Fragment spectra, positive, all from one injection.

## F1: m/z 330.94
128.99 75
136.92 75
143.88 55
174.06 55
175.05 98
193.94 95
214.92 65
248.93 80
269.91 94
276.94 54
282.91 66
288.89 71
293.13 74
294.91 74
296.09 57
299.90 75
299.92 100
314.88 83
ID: Likely inorganic or metal-containing ion. RT 106 s.

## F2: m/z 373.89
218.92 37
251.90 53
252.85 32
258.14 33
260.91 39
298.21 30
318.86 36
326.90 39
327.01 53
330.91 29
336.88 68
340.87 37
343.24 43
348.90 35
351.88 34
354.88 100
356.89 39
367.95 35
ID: Likely inorganic or metal-containing ion. RT 113 s.

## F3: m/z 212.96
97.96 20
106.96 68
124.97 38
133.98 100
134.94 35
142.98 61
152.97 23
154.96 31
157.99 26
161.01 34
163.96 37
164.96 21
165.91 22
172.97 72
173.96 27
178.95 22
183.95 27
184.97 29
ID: Likely inorganic or metal-containing ion. RT 119 s.

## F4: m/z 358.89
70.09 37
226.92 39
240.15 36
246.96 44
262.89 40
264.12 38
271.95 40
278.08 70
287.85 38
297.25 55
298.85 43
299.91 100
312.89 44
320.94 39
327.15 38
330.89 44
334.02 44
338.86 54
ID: Likely inorganic or metal-containing ion. RT 150 s.

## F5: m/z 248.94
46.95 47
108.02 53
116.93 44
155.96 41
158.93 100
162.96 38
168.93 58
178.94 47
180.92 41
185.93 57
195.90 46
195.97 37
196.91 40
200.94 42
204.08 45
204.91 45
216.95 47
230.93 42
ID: Likely inorganic or metal-containing ion. RT 152 s.

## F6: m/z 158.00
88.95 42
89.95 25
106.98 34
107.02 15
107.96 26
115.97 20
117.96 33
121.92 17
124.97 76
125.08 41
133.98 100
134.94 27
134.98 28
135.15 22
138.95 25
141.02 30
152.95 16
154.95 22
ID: Likely inorganic or metal-containing ion. RT 156 s.

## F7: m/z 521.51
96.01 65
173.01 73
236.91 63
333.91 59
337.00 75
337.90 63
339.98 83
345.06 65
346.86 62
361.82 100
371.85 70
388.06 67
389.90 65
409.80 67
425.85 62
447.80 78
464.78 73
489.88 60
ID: Likely inorganic or metal-containing ion. RT 162 s.

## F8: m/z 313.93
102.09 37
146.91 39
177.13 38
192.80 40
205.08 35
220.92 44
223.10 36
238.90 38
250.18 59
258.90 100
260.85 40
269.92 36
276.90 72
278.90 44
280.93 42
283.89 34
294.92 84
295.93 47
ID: Likely inorganic or metal-containing ion. RT 177 s.

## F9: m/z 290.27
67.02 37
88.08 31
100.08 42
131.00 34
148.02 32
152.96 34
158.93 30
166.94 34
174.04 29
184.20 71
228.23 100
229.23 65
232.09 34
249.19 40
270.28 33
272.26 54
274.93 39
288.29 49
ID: Ion formula probably C16H36NO3+. RT 259 s.

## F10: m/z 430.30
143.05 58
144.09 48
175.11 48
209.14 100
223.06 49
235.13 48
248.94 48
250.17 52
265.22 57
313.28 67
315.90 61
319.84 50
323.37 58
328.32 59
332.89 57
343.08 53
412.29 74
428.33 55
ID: Ion formula probably C26H40NO4+. This ion alone may not settle the call. RT 286 s.

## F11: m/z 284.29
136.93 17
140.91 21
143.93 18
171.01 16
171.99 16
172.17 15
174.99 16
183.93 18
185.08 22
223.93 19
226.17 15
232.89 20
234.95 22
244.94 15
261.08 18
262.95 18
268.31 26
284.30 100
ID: Ion formula probably C18H38NO+. RT 355 s.

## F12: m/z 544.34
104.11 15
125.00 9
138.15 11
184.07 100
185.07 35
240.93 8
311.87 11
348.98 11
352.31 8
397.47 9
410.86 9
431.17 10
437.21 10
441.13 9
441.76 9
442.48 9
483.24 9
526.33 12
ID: Ion formula probably C28H51NO7P+. RT 358 s.

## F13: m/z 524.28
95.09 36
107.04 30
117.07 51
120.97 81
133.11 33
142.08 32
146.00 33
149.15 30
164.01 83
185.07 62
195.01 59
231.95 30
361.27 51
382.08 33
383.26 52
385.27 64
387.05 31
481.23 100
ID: Ion formula probably C25H44NNaO7P+. RT 361 s.

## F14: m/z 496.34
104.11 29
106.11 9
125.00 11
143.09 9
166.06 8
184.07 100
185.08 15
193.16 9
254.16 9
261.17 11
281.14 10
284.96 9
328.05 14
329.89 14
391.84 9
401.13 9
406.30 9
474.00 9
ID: Ion formula probably C24H51NO7P+. RT 368 s.

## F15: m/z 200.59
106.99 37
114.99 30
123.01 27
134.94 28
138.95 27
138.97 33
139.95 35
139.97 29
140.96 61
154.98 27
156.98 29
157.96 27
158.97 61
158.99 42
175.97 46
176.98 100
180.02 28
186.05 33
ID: Likely inorganic or metal-containing ion. RT 398 s.

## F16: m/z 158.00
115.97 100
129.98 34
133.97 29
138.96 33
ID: Likely inorganic or metal-containing ion. RT 430 s.

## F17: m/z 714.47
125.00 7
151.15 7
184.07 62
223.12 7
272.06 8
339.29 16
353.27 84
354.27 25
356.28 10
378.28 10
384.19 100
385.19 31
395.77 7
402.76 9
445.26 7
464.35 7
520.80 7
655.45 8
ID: A weak lead: PS O-32:4, C38H68NO9P, [M+H]+. RT 446 s.

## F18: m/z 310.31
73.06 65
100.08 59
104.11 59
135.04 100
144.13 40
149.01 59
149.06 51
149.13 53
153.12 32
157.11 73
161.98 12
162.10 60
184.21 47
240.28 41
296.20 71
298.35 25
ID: Ion formula probably C20H40NO+. A better scan would help confirm this. RT 499 s.

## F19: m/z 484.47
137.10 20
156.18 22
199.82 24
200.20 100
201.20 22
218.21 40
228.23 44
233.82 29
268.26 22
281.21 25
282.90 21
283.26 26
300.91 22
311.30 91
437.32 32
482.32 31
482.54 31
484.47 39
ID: A weak lead: Cer 30:0;O2, C30H61NO3, [M+H]+. RT 508 s.

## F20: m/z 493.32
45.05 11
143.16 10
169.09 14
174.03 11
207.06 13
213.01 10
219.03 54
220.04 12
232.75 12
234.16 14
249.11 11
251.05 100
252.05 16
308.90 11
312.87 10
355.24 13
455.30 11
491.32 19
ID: [M+H]+ of C28H44O7; best candidate, uncertain: Sinapic acid, CCCCC(CC)COC(=O)C(=Cc1cc(OC)c(O)c(OC)c1)C(=O)OCC(CC)CCCC. RT 509 s.

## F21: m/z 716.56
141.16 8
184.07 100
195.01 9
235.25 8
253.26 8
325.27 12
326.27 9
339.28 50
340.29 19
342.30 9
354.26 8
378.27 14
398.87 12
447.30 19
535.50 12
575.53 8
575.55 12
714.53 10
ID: Ion formula probably C40H79NO7P+. RT 522 s.

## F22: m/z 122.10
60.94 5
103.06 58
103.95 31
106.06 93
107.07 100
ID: C8H12N+; most likely C8H11N as [M+H]+. No structure assigned. RT 615 s.

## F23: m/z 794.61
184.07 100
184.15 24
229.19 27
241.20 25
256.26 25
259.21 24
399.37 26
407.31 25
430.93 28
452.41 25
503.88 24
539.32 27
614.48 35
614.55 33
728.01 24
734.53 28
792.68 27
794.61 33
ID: A weak lead: PC O-38:5, C46H84NO7P, [M+H]+. RT 637 s.

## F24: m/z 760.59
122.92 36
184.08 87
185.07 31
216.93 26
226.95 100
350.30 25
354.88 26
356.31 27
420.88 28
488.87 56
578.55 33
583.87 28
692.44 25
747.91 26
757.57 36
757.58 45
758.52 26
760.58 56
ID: Ion formula probably C42H83NO8P+. RT 648 s.

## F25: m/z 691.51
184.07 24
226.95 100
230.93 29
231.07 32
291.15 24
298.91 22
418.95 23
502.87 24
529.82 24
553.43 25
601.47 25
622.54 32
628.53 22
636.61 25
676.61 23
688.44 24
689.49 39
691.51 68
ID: Likely inorganic or metal-containing ion. RT 650 s.

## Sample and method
Source given for the study: Bryozoan and Tunicates
Acquired on: maXis
Study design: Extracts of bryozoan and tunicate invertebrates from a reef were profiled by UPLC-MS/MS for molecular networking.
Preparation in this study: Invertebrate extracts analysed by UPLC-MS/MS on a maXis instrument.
Method: UPLC-MS/MS, maXis
Material: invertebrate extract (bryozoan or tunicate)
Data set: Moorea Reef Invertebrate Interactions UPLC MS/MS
